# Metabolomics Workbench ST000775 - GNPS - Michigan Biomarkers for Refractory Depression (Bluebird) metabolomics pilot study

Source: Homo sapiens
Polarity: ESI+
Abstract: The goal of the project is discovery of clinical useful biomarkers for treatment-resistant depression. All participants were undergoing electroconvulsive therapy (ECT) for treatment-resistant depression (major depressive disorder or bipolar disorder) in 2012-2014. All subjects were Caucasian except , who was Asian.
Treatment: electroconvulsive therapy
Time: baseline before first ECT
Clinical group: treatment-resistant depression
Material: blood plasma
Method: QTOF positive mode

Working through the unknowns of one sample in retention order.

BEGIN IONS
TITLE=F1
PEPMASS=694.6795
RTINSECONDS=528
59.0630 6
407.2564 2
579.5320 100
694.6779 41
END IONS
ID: Reads as inorganic or metal-containing ion. Estimated probability 0.80.

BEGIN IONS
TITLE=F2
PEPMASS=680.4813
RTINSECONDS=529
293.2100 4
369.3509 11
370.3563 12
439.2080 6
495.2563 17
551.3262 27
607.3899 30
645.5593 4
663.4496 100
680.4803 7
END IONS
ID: Ion formula probably C42H67NO4P+.

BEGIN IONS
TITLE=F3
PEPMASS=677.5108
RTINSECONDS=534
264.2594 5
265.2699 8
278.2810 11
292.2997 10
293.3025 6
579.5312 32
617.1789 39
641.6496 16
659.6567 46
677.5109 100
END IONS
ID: Ion formula probably C37H74O8P+. Another ion of the same compound would help confirm this.

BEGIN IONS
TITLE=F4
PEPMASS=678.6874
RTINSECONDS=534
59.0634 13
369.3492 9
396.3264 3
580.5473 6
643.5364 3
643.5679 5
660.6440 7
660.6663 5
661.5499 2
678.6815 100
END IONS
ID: Reads as inorganic or metal-containing ion. This scan alone may not settle the call. Estimated probability 0.76.

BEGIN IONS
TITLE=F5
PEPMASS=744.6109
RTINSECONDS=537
161.1325 8 C12H17+
471.3454 18 C30H47O4+
473.3589 15
499.3759 14 C32H51O4+
501.3887 13
521.4543 100 C33H61O4+
527.4084 3
744.6097 95 precursor
END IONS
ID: Ion formula probably C46H82NO6+.

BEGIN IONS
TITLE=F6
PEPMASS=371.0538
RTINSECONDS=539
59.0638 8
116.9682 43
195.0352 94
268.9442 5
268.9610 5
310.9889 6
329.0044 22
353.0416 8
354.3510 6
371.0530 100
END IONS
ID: Reads as metal adduct ion. Estimated probability 0.78.

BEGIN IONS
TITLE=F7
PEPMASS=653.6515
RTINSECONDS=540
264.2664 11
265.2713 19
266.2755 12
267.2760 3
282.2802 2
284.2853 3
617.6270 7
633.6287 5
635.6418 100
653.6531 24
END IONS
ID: Neutral losses: H2O to 635.6418. Ranked ion formulas (unconfirmed): C41H85N2O3+ 0.89. If right, neutral C41H84N2O3, [M+H]+.

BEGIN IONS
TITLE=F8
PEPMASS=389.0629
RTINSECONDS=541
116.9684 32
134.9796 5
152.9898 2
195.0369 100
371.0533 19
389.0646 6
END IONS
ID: The ion at 195.0369 would be the monomer if this is a proton-bound dimer. Neutral losses: H2O to 371.0533.

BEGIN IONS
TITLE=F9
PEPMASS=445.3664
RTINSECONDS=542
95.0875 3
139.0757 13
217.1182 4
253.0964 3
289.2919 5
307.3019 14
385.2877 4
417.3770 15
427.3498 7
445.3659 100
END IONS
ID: Ion formula probably C29H49O3+. This scan alone may not settle the call.

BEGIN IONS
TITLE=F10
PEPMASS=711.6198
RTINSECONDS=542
59.0627 13
413.3570 6
437.3502 7 C26H47NO4+•
438.3578 7 C26H48NO4+
524.4744 6
551.4872 6
552.4836 11
577.5122 10 C32H69N2O6+
606.5366 11 C37H70N2O4+•
711.6278 100 precursor
END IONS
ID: Ion formula probably C42H83N2O6+. Another ion of the same compound would help confirm this. Estimated probability 0.76.

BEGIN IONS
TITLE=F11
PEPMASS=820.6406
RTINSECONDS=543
161.1328 8 C12H17+
269.2276 3 C20H29+
287.2361 4 C20H31O+
311.2587 7 C19H35O3+
499.3784 50 C32H51O4+
527.4074 5 C34H55O4+
549.3913 11 C36H53O4+
597.4866 42 C39H65O4+
803.6144 9 C52H83O6+ loss of NH3
820.6407 100 precursor
END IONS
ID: Ion formula probably C52H86NO6+. Estimated probability 0.61.

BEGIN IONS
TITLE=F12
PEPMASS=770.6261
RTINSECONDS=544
161.1328 7 C12H17+
471.3464 4 C30H47O4+
473.3617 14 C30H49O4+
499.3773 30 C32H51O4+
501.3918 2
521.4529 2
525.3927 14 C34H53O4+
527.4081 8 C34H55O4+
547.4708 90 C35H63O4+
770.6269 100 precursor
END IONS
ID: Ion formula probably C48H84NO6+.

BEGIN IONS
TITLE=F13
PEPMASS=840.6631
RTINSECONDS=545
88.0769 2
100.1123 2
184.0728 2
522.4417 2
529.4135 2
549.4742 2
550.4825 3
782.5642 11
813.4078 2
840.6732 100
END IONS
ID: Low-mass fragments fit 100.1123 C6H14N+, 88.0769 C4H10NO+.

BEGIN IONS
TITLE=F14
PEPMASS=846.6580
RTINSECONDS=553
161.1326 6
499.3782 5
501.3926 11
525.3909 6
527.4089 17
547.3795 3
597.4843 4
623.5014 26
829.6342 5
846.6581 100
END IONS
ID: Neutral losses: NH3 to 829.6342. Low-mass fragments fit 161.1326 C12H17+.

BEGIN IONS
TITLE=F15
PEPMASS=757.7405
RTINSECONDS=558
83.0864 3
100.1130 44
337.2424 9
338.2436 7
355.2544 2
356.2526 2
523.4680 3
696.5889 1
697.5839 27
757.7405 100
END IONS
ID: Low-mass fragments fit 100.1130 C6H14N+, 83.0864 C6H11+.

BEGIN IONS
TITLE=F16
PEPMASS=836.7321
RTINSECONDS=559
491.4073 22 C31H55O4+
515.4090 14
523.4675 27
537.4508 22 C33H61O5+
549.4849 52 C35H65O4+
551.4995 14
563.4662 100 C35H63O5+
565.4782 32
591.4970 34 C37H67O5+
819.7047 17 C51H95O7+ loss of NH3
END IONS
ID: Ion formula probably C51H98NO7+. This spectrum alone may not be enough to confirm it. Estimated probability 0.54.

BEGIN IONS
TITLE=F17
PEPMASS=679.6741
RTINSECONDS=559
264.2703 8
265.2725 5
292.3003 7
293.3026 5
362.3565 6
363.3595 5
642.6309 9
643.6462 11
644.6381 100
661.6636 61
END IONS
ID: Neutral losses: H2O to 661.6636, H2O + NH3 to 644.6381.

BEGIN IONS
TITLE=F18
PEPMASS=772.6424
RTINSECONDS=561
161.1332 10 C12H17+
473.3611 9 C30H49O4+
499.3764 48 C32H51O4+
501.3922 39 C32H53O4+
527.4075 10 C34H55O4+
549.4843 100
772.6379 45 precursor
END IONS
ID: Ion formula probably C48H86NO6+. Estimated probability 0.81.

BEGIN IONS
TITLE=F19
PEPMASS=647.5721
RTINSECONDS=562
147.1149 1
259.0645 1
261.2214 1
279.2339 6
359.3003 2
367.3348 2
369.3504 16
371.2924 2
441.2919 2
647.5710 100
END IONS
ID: Ranked ion formulas (unconfirmed): C40H75N2O4+ 0.29.

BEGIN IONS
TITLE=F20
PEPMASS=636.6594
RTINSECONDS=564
267.1953 1
268.3004 22 C18H38N+
286.3122 4 C18H40NO+
368.3881 10 C24H50NO+
618.6521 31 C42H84NO+ loss of H2O
634.6153 1
636.6638 100 precursor
END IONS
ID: [M+H]+ of C42H85NO2; a weak lead is N-[(2S,3R)-3-hydroxyoctadecan-2-yl]tetracosanamide, CCCCCCCCCCCCCCCCCCCCCCCC(=O)NC(C)C(O)CCCCCCCCCCCCCCC or something close to it. Estimated probability 0.53.
Chance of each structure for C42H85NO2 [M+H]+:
N-[(2S,3R)-3-hydroxyoctadecan-2-yl]tetracosanamide, CCCCCCCCCCCCCCCCCCCCCCCC(=O)NC(C)C(O)CCCCCCCCCCCCCCC 0.53
N-(1-hydroxyoctadecan-2-yl)tetracosanamide, CCCCCCCCCCCCCCCCCCCCCCCC(=O)NC(CO)CCCCCCCCCCCCCCCC 0.05
something else 0.42

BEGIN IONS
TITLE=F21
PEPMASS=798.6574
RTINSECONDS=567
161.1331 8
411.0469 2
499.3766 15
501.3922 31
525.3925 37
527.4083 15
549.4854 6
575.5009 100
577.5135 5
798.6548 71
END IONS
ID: Low-mass fragments fit 161.1331 C12H17+. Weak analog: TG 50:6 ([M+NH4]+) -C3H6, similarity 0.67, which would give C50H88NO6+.

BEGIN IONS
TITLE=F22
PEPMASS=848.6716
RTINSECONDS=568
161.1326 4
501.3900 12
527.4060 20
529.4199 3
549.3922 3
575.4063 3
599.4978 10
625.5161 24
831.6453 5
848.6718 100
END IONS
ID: Neutral losses: NH3 to 831.6453. Low-mass fragments fit 161.1326 C12H17+.

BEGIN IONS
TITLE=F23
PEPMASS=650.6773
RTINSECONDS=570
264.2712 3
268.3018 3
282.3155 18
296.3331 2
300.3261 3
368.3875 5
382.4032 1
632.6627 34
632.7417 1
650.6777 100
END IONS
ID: Ion C43H88NO2+, likely [M+H]+ of C43H87NO2; structure open.

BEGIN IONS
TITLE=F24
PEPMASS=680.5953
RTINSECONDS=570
147.1173 2
161.1326 3
277.2144 10
295.2267 24 C18H31O3+
369.3510 100 C27H45+
551.3246 2
607.3831 3
662.6774 3
663.4515 9
663.5676 34 C45H75O3+ loss of NH3
END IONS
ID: [M+NH4]+ of C45H74O3; a weak lead is CCCc1oc(CCCCCCCCC(=O)OC2CCC3(C)C(=CCC4C3CCC3(C)C(C(C)CCCC(C)C)CCC43)C2)c(C)c1C or something close to it. Likely class: Steroids and steroid derivatives. Estimated probability 0.53.
Chance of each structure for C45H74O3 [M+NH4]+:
CCCCCc1oc(CCCCCCC(=O)OC2CCC3(C)C(=CCC4C3CCC3(C)C(C(C)CCCC(C)C)CCC43)C2)c(C)c1C 0.14
CCCc1oc(CCCCCCCCC(=O)OC2CCC3(C)C(=CCC4C3CCC3(C)C(C(C)CCCC(C)C)CCC43)C2)c(C)c1C 0.10
something else 0.76

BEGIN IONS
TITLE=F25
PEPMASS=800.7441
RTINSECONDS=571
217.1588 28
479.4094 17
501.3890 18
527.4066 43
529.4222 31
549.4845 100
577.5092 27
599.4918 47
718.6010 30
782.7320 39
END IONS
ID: Ion formula probably C52H98NO4+. This scan alone may not settle the call.

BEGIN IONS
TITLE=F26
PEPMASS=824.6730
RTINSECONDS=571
161.1330 7 C12H17+
339.2883 3
501.3916 5 C32H53O4+
525.3923 31 C34H53O4+
527.4081 35 C34H55O4+
551.4055 5
575.5012 14 C37H67O4+
601.5163 85 C39H69O4+
807.6444 4
824.6714 100 precursor
END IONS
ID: Ion formula probably C52H90NO6+.

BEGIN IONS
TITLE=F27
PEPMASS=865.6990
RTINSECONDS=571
59.0630 14
550.4838 22 C34H64NO4+
565.4803 23 C35H65O5+
566.4845 44 C37H62N2O2+•
577.5146 17
578.5186 38
591.4929 50 C39H63N2O2+
592.4989 100
594.5144 14
848.7263 22
END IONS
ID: Ion formula probably C54H93N2O6+. Another ion of the same compound would help confirm this. Estimated probability 0.85.

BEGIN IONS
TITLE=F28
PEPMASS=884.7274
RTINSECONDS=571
549.4808 2
563.4618 7
565.4740 2 C34H63NO5+•
573.4873 18 C37H65O4+
597.4849 6 C39H65O4+
599.5012 5 C39H67O4+
625.5118 13 C40H67NO4+•
653.5439 2
867.6940 8
884.7319 100 precursor
END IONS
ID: Ion formula probably C55H98NO7+. Likely class: Glycerolipids. This scan alone may not settle the call. Estimated probability 0.88.

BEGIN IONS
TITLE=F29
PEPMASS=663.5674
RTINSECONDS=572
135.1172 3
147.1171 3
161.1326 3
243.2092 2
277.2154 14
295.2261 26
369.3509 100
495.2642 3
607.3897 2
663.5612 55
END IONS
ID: Ranked ion formulas (unconfirmed): C45H75O3+ 0.59. If right, neutral C45H74O3, [M+H]+. Assuming C45H75O3+: peaks explained: 369.3509 C27H45+, 295.2261 C18H31O3+, 277.2154 C18H29O2+.

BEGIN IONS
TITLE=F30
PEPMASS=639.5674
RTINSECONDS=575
195.0341 18
340.2930 14
369.3522 100 C27H45+
383.3275 47
510.1959 7
566.2328 8
566.2739 9
604.5190 6
622.3038 12
622.3323 7
END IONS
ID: Ion formula probably C43H75O3+. Another ion of the same compound would help confirm this. Estimated probability 0.74.
